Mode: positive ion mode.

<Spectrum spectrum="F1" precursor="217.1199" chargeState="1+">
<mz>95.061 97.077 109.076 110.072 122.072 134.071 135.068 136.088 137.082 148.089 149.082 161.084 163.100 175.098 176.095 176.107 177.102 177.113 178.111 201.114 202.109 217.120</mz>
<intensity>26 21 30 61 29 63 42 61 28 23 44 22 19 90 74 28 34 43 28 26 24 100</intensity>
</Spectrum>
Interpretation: Best ion formula, uncertain: C10H13N6+. The call may need more than this one scan. Eluted at 7.0 min.

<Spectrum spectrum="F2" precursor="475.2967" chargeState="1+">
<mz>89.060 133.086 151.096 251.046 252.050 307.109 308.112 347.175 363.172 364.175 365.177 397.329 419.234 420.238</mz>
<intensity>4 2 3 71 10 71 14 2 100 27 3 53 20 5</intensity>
<assignment>"" "" "" "C12H12O4P+" "" "C16H20O4P+" "" "" "C20H28O4P+" "" "" "" "C24H36O4P+ (C4H8 lost)" ""</assignment>
</Spectrum>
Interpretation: Likely formula C28H43O4P ([M+H]+, ion C28H44O4P+). Class: Organic phosphoric acids and derivatives. Eluted at 6.6 min.
Ranked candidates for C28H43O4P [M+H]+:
  30% bis(2,4-ditert-butylphenyl) hydrogen phosphate, CC(C)(C)c1ccc(OP(=O)(O)Oc2ccc(C(C)(C)C)cc2C(C)(C)C)c(C(C)(C)C)c1
  7% bis(2,6-ditert-butylphenyl) hydrogen phosphate, CC(C)(C)c1cccc(C(C)(C)C)c1OP(=O)(O)Oc1c(C(C)(C)C)cccc1C(C)(C)C
  4% CC(C)(C)CC(C)(C)c1ccc(OP(=O)(O)Oc2ccc(C(C)(C)CC(C)(C)C)cc2)cc1
  3% bis(3,5-ditert-butylphenyl) hydrogen phosphate, CC(C)(C)c1cc(OP(=O)(O)Oc2cc(C(C)(C)C)cc(C(C)(C)C)c2)cc(C(C)(C)C)c1
  56% none of these

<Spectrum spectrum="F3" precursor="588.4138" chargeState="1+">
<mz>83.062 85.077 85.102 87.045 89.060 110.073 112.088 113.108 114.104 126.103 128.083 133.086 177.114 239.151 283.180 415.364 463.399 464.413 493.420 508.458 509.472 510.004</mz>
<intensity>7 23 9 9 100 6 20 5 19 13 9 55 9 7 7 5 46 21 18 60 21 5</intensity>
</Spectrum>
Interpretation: Losses from the precursor: SO3 to 508.458. Low-mass fragments fit 89.060 C4H9O2+. Commonly read as 89.060 (polyethylene glycol unit), though other structures fit. No confident formula. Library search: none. Eluted at 6.7 min.

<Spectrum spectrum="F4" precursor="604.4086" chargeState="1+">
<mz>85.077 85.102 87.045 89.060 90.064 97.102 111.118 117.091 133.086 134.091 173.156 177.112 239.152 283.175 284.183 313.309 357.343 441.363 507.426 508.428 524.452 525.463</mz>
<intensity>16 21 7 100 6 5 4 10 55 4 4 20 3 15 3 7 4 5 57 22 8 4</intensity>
<assignment>"" "C6H13+" "C4H7O2+" "C4H9O2+" "" "C7H13+" "" "C6H13O2+" "C6H13O3+" "" "" "C8H17O4+" "" "C12H27O7+" "" "C20H41O2+" "" "" "C28H59O7+ (H3NO3S lost)" "" "" ""</assignment>
</Spectrum>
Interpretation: Tentatively CCCCCCCCCCCCCCCCOCCOCCOCCOCCOCCOCCOS(=O)(=O)O or a related isomer (C28H58O10S, [M+NH4]+). Eluted at 6.8 min.
Ranked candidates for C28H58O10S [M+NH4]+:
  68% CCCCCCCCCCCCCCCCOCCOCCOCCOCCOCCOCCOS(=O)(=O)O
  32% none of these

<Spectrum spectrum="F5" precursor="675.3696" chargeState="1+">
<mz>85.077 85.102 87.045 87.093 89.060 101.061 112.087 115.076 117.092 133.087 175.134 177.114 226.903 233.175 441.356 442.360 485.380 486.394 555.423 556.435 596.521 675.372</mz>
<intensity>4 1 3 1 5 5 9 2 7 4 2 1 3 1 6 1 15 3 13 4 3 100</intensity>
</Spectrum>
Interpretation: Low-mass fragments fit 117.092 C6H13O2+, 89.060 C4H9O2+. Commonly read as 89.060 (polyethylene glycol unit), though other structures fit. No confident formula. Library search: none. Eluted at 6.8 min.

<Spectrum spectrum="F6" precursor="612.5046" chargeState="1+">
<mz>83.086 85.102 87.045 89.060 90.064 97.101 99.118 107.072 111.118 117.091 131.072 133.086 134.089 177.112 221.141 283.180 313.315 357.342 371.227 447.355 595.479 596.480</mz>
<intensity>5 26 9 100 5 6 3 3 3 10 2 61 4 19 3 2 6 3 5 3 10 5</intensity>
<assignment>"C6H11+" "C6H13+" "C4H7O2+" "" "" "C7H13+" "" "" "" "C6H13O2+" "" "" "" "" "" "" "" "" "C16H35O9+" "" "C32H67O9+ (NH3 lost)" ""</assignment>
</Spectrum>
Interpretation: Tentatively CCCCCCCCCCCCCCCCOCCOCCOCCOCCOCCOCCOCCOCCO or a related isomer (C32H66O9, [M+NH4]+). Class: Organooxygen compounds. Eluted at 6.7 min.
Ranked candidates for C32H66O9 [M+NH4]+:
  33% CCCCCCCCCCCCCCCCOCCOCCOCCOCCOCCOCCOCCOCCO
  67% none of these

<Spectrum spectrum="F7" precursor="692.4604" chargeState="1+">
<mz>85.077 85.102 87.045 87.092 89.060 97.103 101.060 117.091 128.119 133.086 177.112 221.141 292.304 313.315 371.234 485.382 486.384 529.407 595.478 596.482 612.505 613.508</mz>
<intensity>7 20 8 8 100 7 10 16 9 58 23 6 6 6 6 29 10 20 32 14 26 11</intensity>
<assignment>"" "C6H13+" "C4H7O2+" "" "C4H9O2+" "" "C5H9O2+" "C6H13O2+" "" "C6H13O3+" "C8H17O4+" "" "" "" "" "C28H53O6+" "" "" "" "" "" ""</assignment>
</Spectrum>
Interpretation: Best ion formula, uncertain: C35H66NO12+. The call may need more than this one scan. Eluted at 6.8 min.
Ranked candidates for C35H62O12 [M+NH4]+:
  10% CCCCCCCCc1ccc(OCCOCCOCCOCCOCCOCCOCCOCCOCCOCCC(=O)O)cc1
  3% CCCCCCCCc1ccc(OCCOCCOCCOCCOCCOCCOCCOCCOCCOCC(=O)OC)cc1
  87% none of these

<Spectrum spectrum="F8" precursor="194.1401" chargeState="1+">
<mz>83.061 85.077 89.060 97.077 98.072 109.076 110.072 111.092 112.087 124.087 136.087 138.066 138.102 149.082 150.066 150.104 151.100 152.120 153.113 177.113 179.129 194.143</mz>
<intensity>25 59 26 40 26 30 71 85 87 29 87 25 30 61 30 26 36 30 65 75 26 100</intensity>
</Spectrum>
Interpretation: Losses from the precursor: NH3 to 177.113, C2H7N to 149.082. Formula candidates: C9H16N5+ (score 0.89, explains 76%). If right, neutral C9H15N5, [M+H]+. Under C9H16N5+: fragment formulas: 153.113 C7H13N4+, 149.082 C7H9N4+, 138.102 C7H12N3+, 136.087 C7H10N3+, 124.087 C6H10N3+, 112.087 C5H10N3+, 111.092 C6H11N2+, 110.072 C5H8N3+, 109.076 C6H9N2+, 98.072 C4H8N3+, 97.077 C5H9N2+, 85.077 C4H9N2+, 83.061 C4H7N2+. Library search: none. Eluted at 7.1 min.

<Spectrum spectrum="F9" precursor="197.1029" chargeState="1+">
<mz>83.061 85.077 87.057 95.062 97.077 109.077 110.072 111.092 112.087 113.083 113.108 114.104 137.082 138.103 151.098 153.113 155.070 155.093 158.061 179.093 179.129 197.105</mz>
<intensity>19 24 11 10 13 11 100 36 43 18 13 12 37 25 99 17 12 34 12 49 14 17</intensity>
<assignment>"C4H7N2+" "C4H9N2+" "" "" "" "" "C5H8N3+ (C3H5NO2 lost)" "C6H11N2+ (C2H2N2O2 lost)" "C5H10N3+ (C3H3NO2 lost)" "C4H9N4+ (C4H4O2 lost)" "C6H13N2+ (C2N2O2 lost)" "" "C6H9N4+ (C2H4O2 lost)" "C7H12N3+ (CHNO2 lost)" "C7H11N4+ (CH2O2 lost)" "C7H13N4+ (CO2 lost)" "C6H9N3O2+•" "C6H11N4O+ (C2H2O lost)" "" "C8H11N4O+ (H2O lost)" "" "C8H13N4O2+ precursor"</assignment>
</Spectrum>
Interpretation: Likely formula C8H12N4O2 ([M+H]+, ion C8H13N4O2+). Eluted at 7.1 min.
Ranked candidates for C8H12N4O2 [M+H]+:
  9% 2-acetamido-3-(1H-imidazol-5-yl)propanamide, CC(=O)NC(Cc1cnc[nH]1)C(N)=O
  6% N-acetyl-2-amino-3-(1H-imidazol-5-yl)propanamide, CC(=O)NC(=O)C(N)Cc1cnc[nH]1
  3% CC(=N)NC(Cc1cnc[nH]1)C(=O)O (in silico)
  82% none of these

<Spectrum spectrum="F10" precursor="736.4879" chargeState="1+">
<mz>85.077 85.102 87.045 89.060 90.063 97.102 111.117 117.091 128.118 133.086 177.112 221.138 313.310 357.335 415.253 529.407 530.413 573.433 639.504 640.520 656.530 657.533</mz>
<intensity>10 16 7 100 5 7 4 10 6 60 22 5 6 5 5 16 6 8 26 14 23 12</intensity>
<assignment>"" "C6H13+" "C4H7O2+" "C4H9O2+" "" "C7H13+" "" "C6H13O2+" "" "C6H13O3+" "C8H17O4+" "C10H21O5+" "C20H41O2+" "C22H45O3+" "C18H39O10+" "" "" "" "C34H71O10+ (H3NO3S lost)" "" "" ""</assignment>
</Spectrum>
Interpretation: Tentatively CCCCCCCCCCCCCCCCOCCOCCOCCOCCOCCOCCOCCOCCOCCOS(=O)(=O)O or a related isomer (C34H70O13S, [M+NH4]+). Eluted at 6.7 min.
Ranked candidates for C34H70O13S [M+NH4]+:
  56% CCCCCCCCCCCCCCCCOCCOCCOCCOCCOCCOCCOCCOCCOCCOS(=O)(=O)O
  44% none of these

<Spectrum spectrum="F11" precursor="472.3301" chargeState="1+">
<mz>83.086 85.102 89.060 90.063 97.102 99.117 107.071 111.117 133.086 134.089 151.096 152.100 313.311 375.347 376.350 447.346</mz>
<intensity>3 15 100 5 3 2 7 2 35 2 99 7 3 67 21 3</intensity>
<assignment>"" "C6H13+" "C4H9O2+" "" "" "" "C4H11O3+" "" "C6H13O3+" "" "C6H15O4+" "" "" "C22H47O4+ (H3NO3S lost)" "" ""</assignment>
</Spectrum>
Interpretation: Tentatively 2-[2-(2-hexadecoxyethoxy)ethoxy]ethyl hydrogen sulfate, CCCCCCCCCCCCCCCCOCCOCCOCCOS(=O)(=O)O or a related isomer (C22H46O7S, [M+NH4]+). Eluted at 6.6 min.
Ranked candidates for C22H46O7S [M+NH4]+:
  65% 2-[2-(2-hexadecoxyethoxy)ethoxy]ethyl hydrogen sulfate, CCCCCCCCCCCCCCCCOCCOCCOCCOS(=O)(=O)O
  35% none of these

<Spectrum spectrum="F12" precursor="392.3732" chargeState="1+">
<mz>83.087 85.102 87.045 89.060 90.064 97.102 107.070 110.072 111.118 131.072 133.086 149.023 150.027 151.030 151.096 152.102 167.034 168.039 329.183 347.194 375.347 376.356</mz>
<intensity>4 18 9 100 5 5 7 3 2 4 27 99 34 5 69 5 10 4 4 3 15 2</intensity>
<assignment>"" "C6H13+" "C4H7O2+" "" "" "" "C4H11O3+" "" "" "" "" "" "" "" "C6H15O4+" "" "" "" "" "" "C22H47O4+ (NH3 lost)" ""</assignment>
</Spectrum>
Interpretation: Best ion formula, uncertain: C22H50NO4+. Eluted at 6.7 min.
Ranked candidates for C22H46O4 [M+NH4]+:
  23% 2-[2-(2-hexadecoxyethoxy)ethoxy]ethanol, CCCCCCCCCCCCCCCCOCCOCCOCCO
  77% none of these

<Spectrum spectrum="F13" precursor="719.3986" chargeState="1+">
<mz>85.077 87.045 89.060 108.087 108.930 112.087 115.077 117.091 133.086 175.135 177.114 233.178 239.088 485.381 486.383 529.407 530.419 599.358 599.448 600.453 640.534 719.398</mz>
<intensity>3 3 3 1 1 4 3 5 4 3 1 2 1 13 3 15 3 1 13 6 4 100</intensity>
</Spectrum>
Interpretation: Low-mass fragments fit 133.086 C6H13O3+, 117.091 C6H13O2+, 89.060 C4H9O2+. Commonly read as 133.086 (polyethylene glycol unit), 89.060 (polyethylene glycol unit), though other structures fit. No confident formula. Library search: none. Eluted at 6.8 min.

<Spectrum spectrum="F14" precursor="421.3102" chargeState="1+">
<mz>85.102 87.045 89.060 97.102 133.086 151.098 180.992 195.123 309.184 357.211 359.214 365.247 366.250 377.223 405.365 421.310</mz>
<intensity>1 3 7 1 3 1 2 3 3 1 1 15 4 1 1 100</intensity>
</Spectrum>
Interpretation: Losses from the precursor: C4H8 to 365.247. Low-mass fragments fit 151.098 C7H11N4+, 133.086 C6H13O3+, 89.060 C4H9O2+, 87.045 C4H7O2+. Commonly read as 133.086 (polyethylene glycol unit), 89.060 (polyethylene glycol unit), though other structures fit. No confident formula. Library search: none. Eluted at 6.6 min.

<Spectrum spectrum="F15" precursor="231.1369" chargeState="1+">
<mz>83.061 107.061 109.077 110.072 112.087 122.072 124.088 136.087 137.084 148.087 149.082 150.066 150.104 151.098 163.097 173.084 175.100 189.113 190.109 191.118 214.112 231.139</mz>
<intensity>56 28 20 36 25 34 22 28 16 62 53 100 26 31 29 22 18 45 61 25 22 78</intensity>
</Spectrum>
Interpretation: Low-mass fragments fit 148.087 C8H10N3+, 136.087 C7H10N3+, 83.061 C4H7N2+. No confident formula. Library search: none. Eluted at 6.9 min.

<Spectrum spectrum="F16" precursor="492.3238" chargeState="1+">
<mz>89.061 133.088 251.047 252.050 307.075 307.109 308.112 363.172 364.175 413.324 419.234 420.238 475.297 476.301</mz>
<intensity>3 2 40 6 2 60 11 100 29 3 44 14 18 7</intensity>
<assignment>"" "" "C12H12O4P+" "" "" "C16H20O4P+" "" "C20H28O4P+" "" "" "C24H36O4P+ (C4H11N lost)" "" "C28H44O4P+ (NH3 lost)" ""</assignment>
</Spectrum>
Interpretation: [M+NH4]+ of C28H43O4P; best candidate, uncertain: bis(2,4-ditert-butylphenyl) hydrogen phosphate, CC(C)(C)c1ccc(OP(=O)(O)Oc2ccc(C(C)(C)C)cc2C(C)(C)C)c(C(C)(C)C)c1. Class: Organic phosphoric acids and derivatives. Eluted at 6.6 min.
Ranked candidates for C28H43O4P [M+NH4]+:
  63% bis(2,4-ditert-butylphenyl) hydrogen phosphate, CC(C)(C)c1ccc(OP(=O)(O)Oc2ccc(C(C)(C)C)cc2C(C)(C)C)c(C(C)(C)C)c1
  4% bis(2,6-ditert-butylphenyl) hydrogen phosphate, CC(C)(C)c1cccc(C(C)(C)C)c1OP(=O)(O)Oc1c(C(C)(C)C)cccc1C(C)(C)C
  3% bis(3,5-ditert-butylphenyl) hydrogen phosphate, CC(C)(C)c1cc(OP(=O)(O)Oc2cc(C(C)(C)C)cc(C(C)(C)C)c2)cc(C(C)(C)C)c1
  30% none of these

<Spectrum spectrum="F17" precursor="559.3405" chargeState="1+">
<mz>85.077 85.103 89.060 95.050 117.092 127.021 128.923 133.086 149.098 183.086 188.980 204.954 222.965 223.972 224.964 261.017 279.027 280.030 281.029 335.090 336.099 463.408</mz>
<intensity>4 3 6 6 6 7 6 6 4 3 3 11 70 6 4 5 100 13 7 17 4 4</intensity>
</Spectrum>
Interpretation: Low-mass fragments fit 133.086 C6H13O3+, 117.092 C6H13O2+, 95.050 C6H7O+, 89.060 C4H9O2+. Formula candidates: C29H52O8P+ (score 0.13, explains 79%). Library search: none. Eluted at 7.1 min.

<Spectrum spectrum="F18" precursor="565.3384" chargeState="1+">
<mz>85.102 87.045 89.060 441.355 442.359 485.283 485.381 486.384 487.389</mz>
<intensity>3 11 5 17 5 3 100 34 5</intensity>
<assignment>"" "C4H7O2+" "C4H9O2+" "C24H50NaO5+" "" "" "C26H54NaO6+ (SO3 lost)" "" ""</assignment>
</Spectrum>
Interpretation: Likely formula C26H54O9S ([M+Na]+, ion C26H54NaO9S+). This ion alone may not settle the call. Eluted at 6.7 min.

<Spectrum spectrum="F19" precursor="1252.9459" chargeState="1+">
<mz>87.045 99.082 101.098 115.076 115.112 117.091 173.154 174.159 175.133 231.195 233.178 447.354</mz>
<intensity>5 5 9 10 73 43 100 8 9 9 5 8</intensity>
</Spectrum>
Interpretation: Low-mass fragments fit 117.091 C6H13O2+, 115.112 C7H15O+, 115.076 C6H11O2+. No confident formula. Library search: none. Eluted at 6.7 min.

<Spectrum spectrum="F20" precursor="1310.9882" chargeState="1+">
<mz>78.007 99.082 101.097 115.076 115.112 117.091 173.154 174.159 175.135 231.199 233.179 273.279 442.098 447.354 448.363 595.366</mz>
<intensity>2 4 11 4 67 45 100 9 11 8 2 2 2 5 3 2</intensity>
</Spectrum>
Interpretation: Low-mass fragments fit 117.091 C6H13O2+, 115.112 C7H15O+. No confident formula. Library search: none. Eluted at 6.9 min.

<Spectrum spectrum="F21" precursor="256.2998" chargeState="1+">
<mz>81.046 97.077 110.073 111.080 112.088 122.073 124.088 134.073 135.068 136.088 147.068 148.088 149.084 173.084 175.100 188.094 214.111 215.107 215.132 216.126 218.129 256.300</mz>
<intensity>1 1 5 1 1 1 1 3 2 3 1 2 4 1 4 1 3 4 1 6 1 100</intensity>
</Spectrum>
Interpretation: No confident formula. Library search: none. Eluted at 7.4 min.

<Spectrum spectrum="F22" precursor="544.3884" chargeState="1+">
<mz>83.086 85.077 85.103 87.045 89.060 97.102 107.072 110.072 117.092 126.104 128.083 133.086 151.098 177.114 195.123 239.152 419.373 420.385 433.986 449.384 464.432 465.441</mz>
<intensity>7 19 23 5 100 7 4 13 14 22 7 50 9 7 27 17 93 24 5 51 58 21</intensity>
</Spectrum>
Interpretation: Losses from the precursor: SO3 to 464.432. Low-mass fragments fit 89.060 C4H9O2+, 83.086 C6H11+. Commonly read as 89.060 (polyethylene glycol unit), though other structures fit. No confident formula. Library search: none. Eluted at 6.6 min.

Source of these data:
Species: Homo sapiens
Acquired on: Q Exactive
Preparation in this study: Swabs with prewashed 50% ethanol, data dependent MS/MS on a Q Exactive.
Extract: 50% ethanol swab
Material: skin or object surface swab
Data set: MS Group 4 Person 4.1 through 4.4
